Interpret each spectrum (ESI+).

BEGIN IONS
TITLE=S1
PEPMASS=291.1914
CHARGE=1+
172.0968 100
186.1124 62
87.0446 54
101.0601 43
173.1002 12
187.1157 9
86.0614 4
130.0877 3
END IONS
Formula candidates: C13H27N2O5+ (71% of fragment height). Top candidate: [M+H]+ of C13H26N2O5. Assuming C13H27N2O5+: fragments: 186.1124 C9H16NO3+, 172.0968 C8H14NO3+, 101.0601 C5H9O2+, 87.0446 C4H7O2+. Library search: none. Observed at 2.3 min.

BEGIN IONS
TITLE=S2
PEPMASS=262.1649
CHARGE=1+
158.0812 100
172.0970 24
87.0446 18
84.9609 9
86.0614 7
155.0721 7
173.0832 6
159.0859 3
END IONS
Best ion formula, uncertain: C12H24NO5+. (p = 0.69). Observed at 2.3 min.
Annotated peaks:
87.0446: C4H7O2+
158.0812: C7H12NO3+
172.0970: C8H14NO3+ loss of C4H10O2

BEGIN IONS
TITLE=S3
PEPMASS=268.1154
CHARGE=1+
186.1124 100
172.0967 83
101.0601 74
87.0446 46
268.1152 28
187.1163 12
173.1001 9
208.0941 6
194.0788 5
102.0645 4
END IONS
C11H19NNaO5+; most likely C11H19NO5 as [M+Na]+. No structure assigned. Class: Carboxylic acids and derivatives. Another ion of the same compound would help confirm this. (p = 0.85). Observed at 2.3 min.
Annotated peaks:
87.0446: C4H7O2+
101.0601: C5H9O2+
172.0967: C8H14NO3+ loss of C3H5NaO2
186.1124: C9H16NO3+ loss of C2H3NaO2
194.0788: C8H13NNaO3+ loss of C3H6O2
208.0941: C9H15NNaO3+ loss of C2H4O2
268.1152: C11H19NNaO5+ (precursor)

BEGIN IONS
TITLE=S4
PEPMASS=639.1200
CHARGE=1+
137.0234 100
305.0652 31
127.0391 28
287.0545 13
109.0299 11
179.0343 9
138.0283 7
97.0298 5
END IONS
Best ion formula, uncertain: C27H27O18+. (p = 0.83). Observed at 2.3 min.
Annotated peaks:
127.0391: C6H7O3+
137.0234: C7H5O3+
179.0343: C9H7O4+
305.0652: C15H13O7+

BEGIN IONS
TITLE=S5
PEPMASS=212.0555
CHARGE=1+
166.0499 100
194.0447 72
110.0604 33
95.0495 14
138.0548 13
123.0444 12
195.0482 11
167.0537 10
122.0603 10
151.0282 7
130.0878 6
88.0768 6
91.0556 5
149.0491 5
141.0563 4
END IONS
[M+H]+ of C9H9NO5, probably DIMBOA, COc1ccc2c(c1)OC(O)C(=O)N2O. Class: Benzoxazines. (p = 0.79). Observed at 2.3 min.
Candidates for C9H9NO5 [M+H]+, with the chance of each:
DIMBOA, COc1ccc2c(c1)OC(O)C(=O)N2O, p=79%
something else, p=21%
Annotated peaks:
95.0495: C6H7O+
110.0604: C6H8NO+
122.0603: C7H8NO+ loss of C2H2O4
123.0444: C7H7O2+ loss of C2H3NO3
138.0548: C7H8NO2+ loss of C2H2O3
166.0499: C8H8NO3+ loss of CH2O2
194.0447: C9H8NO4+ loss of H2O

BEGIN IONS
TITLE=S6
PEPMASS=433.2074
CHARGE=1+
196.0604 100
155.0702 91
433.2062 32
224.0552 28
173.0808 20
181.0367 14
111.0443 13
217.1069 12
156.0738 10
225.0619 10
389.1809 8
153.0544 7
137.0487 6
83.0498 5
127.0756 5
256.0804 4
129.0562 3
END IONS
Best ion formula, uncertain: C20H33O10+. Another ion of the same compound would help confirm this. Observed at 2.4 min.

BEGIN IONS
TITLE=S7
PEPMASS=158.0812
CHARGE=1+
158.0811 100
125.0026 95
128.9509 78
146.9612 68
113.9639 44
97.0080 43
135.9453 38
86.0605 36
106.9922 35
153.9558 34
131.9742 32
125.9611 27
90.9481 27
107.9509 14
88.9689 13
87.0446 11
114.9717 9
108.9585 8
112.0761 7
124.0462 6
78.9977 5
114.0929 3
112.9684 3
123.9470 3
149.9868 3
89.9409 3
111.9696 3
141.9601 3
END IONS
The ion is C7H12NO3+. Another ion of the same compound would help confirm this. Some main peaks are unassigned, so the spectrum may be mixed. Observed at 2.4 min.

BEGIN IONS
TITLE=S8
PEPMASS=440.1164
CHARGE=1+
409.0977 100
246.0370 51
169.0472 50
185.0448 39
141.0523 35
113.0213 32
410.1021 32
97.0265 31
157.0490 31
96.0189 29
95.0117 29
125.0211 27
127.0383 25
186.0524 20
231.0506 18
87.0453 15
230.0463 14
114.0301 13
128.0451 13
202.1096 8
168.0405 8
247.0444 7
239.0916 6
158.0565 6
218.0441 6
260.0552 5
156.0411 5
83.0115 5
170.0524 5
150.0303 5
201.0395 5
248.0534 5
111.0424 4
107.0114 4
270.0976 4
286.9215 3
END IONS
C17H23NNaO11+; most likely C17H23NO11 as [M+Na]+. No structure assigned. (p = 0.77). Observed at 2.4 min.
Candidates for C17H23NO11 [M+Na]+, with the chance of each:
HDM2BOA-glucoside, COc1ccc2c(c1OC)OC(OC1OC(CO)C(O)C(O)C1O)C(=O)N2OC, p=44%
something else, p=56%
Annotated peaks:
83.0115: C2H4NaO2+
87.0453: C4H7O2+
97.0265: C3H6NaO2+
111.0424: C4H8NaO2+
113.0213: C3H6NaO3+
125.0211: C4H6NaO3+
141.0523: C5H10NaO3+
169.0472: C6H10NaO4+
185.0448: C8H9O5+
186.0524: C9H9NNaO2+
201.0395: C8H9O6+
218.0441: C9H9NNaO4+
230.0463: C12H8NO4+
231.0506: C9H11O7+
239.0916: C12H15O5+
246.0370: C10H9NNaO5+
247.0444: C7H12NaO8+
248.0534: C10H11NNaO5+
409.0977: C16H20NNaO10+•

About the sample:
Organism or sample type: Zea mays
Mass spectrometer: Q-Exactive
Method: Q-Exactive LC-MS/MS
Title: 3D-Maize I
Accession: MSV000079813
